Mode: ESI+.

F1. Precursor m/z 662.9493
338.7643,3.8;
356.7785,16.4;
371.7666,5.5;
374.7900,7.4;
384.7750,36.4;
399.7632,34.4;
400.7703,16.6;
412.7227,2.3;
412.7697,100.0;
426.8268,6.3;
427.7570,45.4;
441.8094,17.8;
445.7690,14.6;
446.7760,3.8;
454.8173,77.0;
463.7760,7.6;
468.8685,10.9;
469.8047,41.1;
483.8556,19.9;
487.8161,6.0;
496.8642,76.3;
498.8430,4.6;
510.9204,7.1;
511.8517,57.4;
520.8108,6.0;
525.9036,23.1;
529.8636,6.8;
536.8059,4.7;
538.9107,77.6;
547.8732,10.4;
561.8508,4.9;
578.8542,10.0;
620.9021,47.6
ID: Reads as inorganic or metal-containing ion. Observed at 3219 s.

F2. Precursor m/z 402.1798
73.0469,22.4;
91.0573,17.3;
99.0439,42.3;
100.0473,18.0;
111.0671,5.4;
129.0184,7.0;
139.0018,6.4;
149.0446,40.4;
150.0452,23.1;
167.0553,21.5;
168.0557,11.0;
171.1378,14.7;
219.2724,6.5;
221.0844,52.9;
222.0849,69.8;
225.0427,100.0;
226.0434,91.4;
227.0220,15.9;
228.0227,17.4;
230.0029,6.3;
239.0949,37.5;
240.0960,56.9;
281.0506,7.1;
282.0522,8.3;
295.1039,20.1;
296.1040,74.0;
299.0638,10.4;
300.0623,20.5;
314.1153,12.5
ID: By mass alone: 171.1378 C10H19O2+, 129.0184 C5H5O4+, 99.0439 C5H7O2+. Formula: undetermined. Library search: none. Observed at 3223 s.

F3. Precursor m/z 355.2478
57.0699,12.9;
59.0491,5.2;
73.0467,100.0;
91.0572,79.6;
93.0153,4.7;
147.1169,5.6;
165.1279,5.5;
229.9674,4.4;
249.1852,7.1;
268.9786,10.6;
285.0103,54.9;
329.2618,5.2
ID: Reads as siloxane background ion. Observed at 3224 s.

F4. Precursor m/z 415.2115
73.0468,20.5;
79.9672,5.5;
91.0572,11.6;
102.1277,8.4;
103.0849,5.3;
119.0854,100.0 C9H11+;
129.8245,5.7;
344.9772,15.7
ID: Tentative composition C24H31O6+. A better scan would help confirm this. Observed at 3225 s.
Ranked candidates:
  Schizandrin, COc1cc2c(c(OC)c1OC)-c1c(cc(OC)c(OC)c1OC)CC(C)(O)C(C)C2 as [M+H-H2O]+ 0.30
  CCc1ccc(C2OC3COC(c4ccc(CC)cc4)OC3C(C(O)CO)O2)cc1 as [M+H]+ 0.04
  Dimethyldibenzylidene sorbitol, Cc1ccc(C2OC3COC(c4ccc(C)c(C)c4)OC3C(C(O)CO)O2)cc1C as [M+H]+ 0.03
  not listed 0.63

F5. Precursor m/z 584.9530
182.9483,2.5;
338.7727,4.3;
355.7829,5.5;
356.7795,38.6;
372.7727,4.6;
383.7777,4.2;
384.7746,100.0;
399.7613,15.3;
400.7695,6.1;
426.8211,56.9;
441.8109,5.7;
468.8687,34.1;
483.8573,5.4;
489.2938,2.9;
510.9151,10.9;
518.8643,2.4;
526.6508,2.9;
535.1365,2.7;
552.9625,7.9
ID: Reads as inorganic or metal-containing ion. Observed at 3234 s.

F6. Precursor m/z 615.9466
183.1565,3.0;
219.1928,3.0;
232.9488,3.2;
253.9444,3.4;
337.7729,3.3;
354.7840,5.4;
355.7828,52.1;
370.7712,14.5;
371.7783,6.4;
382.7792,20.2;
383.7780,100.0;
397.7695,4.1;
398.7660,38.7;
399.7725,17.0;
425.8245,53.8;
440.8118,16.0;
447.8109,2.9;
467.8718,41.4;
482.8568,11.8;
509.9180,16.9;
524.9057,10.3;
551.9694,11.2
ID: Reads as inorganic or metal-containing ion. Observed at 3234 s.

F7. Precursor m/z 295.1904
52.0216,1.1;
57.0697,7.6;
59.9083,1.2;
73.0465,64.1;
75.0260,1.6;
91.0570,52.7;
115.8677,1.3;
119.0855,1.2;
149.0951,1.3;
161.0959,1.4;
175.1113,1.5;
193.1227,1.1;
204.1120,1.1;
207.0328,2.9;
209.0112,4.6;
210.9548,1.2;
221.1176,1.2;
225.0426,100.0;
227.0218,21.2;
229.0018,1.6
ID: Reads as siloxane background ion. Observed at 3235 s.

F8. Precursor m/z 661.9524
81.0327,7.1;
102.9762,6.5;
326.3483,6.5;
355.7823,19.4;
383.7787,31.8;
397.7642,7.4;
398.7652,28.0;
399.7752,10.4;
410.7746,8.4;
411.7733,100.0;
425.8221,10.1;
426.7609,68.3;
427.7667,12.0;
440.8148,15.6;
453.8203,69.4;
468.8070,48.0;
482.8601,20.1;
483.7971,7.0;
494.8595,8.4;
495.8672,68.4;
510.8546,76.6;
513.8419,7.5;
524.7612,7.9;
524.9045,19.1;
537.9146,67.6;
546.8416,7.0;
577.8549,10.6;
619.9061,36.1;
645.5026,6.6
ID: Reads as inorganic or metal-containing ion. Observed at 3236 s.

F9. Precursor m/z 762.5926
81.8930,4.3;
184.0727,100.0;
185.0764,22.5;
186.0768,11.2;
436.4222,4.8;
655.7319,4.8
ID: A weak lead: PC 34:1, C42H82NO8P, [M+H]+. What was isolated is the M+2 isotope of that ion. Observed at 3237 s.

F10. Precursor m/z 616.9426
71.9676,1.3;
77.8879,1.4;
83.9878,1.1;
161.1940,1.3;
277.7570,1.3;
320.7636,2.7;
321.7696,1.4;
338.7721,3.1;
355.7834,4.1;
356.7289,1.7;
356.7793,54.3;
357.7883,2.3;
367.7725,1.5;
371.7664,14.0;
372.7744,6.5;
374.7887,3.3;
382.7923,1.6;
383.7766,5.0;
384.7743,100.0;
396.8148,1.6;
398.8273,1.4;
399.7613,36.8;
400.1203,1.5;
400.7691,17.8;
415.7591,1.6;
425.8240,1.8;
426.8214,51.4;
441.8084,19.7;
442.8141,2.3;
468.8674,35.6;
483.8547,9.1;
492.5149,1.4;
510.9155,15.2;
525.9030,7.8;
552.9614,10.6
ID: Reads as inorganic or metal-containing ion. Observed at 3238 s.

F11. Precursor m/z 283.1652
55.0178,12.4 C3H3O+;
88.0755,51.2 C4H10NO+;
142.0860,100.0 C7H12NO2+
ID: Tentative composition C14H23N2O4+. Observed at 3242 s.

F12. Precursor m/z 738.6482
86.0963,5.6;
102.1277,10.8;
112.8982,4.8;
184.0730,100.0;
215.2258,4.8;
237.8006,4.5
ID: By mass alone: 102.1277 C6H16N+, 86.0963 C5H12N+. Formula: undetermined. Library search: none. Observed at 3247 s.

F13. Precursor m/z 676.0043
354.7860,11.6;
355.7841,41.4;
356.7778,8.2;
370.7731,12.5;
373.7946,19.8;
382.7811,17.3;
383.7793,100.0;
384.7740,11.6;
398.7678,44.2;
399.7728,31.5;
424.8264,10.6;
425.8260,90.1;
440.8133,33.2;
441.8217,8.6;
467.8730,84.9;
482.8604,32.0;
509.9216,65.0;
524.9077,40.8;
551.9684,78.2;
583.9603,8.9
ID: Reads as inorganic or metal-containing ion. Observed at 3249 s.

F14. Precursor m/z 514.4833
79.9750,4.1;
88.0756,9.4 C4H10NO+;
88.1119,100.0 C5H14N+;
89.1152,19.8;
100.0694,4.9;
215.8462,5.0;
311.1412,5.4
ID: Tentative composition C31H64NO4+. A better scan would help confirm this. Observed at 3251 s.

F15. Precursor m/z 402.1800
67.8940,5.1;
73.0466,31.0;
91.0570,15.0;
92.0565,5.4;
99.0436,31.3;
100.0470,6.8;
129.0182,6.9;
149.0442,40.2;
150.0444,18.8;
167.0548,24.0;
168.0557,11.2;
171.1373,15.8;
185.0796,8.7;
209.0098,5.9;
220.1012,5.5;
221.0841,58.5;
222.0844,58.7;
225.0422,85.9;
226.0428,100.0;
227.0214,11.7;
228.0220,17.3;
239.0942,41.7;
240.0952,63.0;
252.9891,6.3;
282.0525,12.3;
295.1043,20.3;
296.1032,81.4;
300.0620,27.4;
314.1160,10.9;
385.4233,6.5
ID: By mass alone: 171.1373 C10H19O2+, 149.0442 C5H9O5+, 129.0182 C5H5O4+, 99.0436 C5H7O2+. Formula: undetermined. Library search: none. Observed at 3255 s.

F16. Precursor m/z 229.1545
55.0541,9.7 C4H7+;
57.0697,5.1 C4H9+;
69.0696,18.8 C5H9+;
88.0755,6.4 C4H10NO+;
95.0852,8.1 C7H11+;
100.0752,100.0 C5H10NO+;
105.0333,4.4 C7H5O+;
109.1012,6.0 C8H13+;
114.0908,11.8 C6H12NO+;
115.0743,11.2 C6H11O2+;
151.0379,6.5;
195.0281,4.7;
229.1543,9.4 C11H21N2O3+ precursor
ID: Tentative composition C11H21N2O3+. Observed at 3256 s.

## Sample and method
Organism or sample type: Homo sapiens
MS platform: Orbitrap Eclipse
Material: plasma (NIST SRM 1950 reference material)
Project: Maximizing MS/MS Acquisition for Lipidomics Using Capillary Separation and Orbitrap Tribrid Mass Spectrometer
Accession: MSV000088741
